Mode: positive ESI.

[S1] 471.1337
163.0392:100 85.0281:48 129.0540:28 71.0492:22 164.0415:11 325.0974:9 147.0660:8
Reads as metal adduct ion. Retention 357 s.

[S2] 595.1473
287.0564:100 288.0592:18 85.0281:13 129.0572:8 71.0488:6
[M+H]+ of C30H26O13; a weak lead is Tiliroside, O=C(C=Cc1ccc(O)cc1)OCC1OC(Oc2c(-c3ccc(O)cc3)oc3cc(O)cc(O)c3c2=O)C(O)C(O)C1O or something close to it. Likely class: Flavonoids. Retention 363 s.
Possible structures for C30H26O13 [M+H]+ (probability): Tiliroside, O=C(C=Cc1ccc(O)cc1)OCC1OC(Oc2c(-c3ccc(O)cc3)oc3cc(O)cc(O)c3c2=O)C(O)C(O)C1O 0.38; not listed 0.62
Peaks: 71.0488: C4H7O+; 85.0281: C4H5O2+; 287.0564: C15H11O6+

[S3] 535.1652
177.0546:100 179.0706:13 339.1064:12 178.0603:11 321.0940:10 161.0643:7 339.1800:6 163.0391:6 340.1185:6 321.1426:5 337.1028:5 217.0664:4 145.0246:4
Likely formula C22H30O15 ([M+H]+, ion C22H31O15+). Retention 392 s.
Possible structures for C22H30O15 [M+H]+ (probability): COc1ccc(C=CC(=O)OCC2OC(OCC(O)C(O)C(O)C(O)C(=O)O)C(O)C(O)C2O)cc1O (in silico) 0.13; not listed 0.87
Peaks: 163.0391: C9H7O3+; 177.0546: C10H9O3+; 179.0706: C10H11O3+; 217.0664: C16H9O+; 321.0940: C16H17O7+; 337.1028: C20H17O5+; 339.1064: C16H19O8+; 339.1800: C18H27O6+

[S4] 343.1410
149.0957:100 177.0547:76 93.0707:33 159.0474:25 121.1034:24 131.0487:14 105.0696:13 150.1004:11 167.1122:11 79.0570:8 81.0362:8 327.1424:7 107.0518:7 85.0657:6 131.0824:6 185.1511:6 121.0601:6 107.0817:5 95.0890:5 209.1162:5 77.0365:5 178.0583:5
Tentative composition C16H23O8+. This scan alone may not settle the call. Retention 442 s.
Peaks: 85.0657: C5H9O+; 93.0707: C7H9+; 105.0696: C8H9+; 131.0487: C9H7O+; 149.0957: C10H13O+; 177.0547: C10H9O3+; 209.1162: C12H17O3+

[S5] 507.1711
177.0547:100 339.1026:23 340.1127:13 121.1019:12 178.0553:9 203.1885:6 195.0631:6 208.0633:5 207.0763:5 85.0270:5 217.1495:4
Likely formula C21H30O14 ([M+H]+, ion C21H31O14+). Retention 461 s.
Peaks: 85.0270: C4H5O2+; 177.0547: C10H9O3+; 195.0631: C10H11O4+

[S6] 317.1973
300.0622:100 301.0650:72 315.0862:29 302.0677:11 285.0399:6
Tentative composition C16H29O6+. This scan alone may not settle the call. Some main peaks are unassigned, so the spectrum may be mixed. Retention 754 s.

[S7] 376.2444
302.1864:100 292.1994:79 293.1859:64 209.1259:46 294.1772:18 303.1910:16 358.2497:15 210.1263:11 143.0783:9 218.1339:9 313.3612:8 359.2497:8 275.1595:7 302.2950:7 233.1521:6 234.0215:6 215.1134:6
Tentative composition C22H34NO4+. This scan alone may not settle the call. Retention 768 s.

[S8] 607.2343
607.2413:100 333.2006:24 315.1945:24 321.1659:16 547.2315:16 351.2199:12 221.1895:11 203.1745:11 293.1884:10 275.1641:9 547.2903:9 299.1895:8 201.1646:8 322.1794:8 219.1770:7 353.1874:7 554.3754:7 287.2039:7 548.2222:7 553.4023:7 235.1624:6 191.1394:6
Tentative composition C28H40NaO13+. This scan alone may not settle the call. Retention 1181 s.
Peaks: 191.1394: C11H20NaO+; 201.1646: C15H21+; 333.2006: C18H30NaO4+; 351.2199: C20H31O5+; 353.1874: C26H25O+; 607.2413: precursor

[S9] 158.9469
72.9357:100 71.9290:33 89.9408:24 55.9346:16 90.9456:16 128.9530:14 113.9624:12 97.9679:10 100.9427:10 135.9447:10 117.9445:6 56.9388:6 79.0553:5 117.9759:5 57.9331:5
Reads as inorganic or metal-containing ion. Retention 1665 s.

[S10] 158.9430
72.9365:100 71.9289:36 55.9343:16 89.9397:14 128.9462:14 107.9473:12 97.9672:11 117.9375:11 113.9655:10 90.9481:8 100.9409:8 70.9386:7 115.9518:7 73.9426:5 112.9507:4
Reads as inorganic or metal-containing ion. Retention 1668 s.

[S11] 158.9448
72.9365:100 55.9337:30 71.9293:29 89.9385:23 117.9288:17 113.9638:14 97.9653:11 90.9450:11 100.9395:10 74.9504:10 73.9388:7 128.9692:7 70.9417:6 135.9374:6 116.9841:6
Reads as inorganic or metal-containing ion. Retention 1671 s.

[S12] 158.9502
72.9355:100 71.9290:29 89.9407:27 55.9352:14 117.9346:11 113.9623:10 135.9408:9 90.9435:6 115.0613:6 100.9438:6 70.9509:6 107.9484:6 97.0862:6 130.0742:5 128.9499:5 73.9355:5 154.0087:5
Reads as inorganic or metal-containing ion. Retention 1676 s.

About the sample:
Source: Eremophila spectabilis
MS platform: micrOTOF-Q II
Study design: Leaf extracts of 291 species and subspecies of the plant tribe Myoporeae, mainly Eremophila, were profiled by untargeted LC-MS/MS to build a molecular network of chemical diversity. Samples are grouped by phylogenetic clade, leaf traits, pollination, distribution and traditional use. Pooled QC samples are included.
Setting: eremean
Phylogenetic clade: h12
Material: leaf extract
Study: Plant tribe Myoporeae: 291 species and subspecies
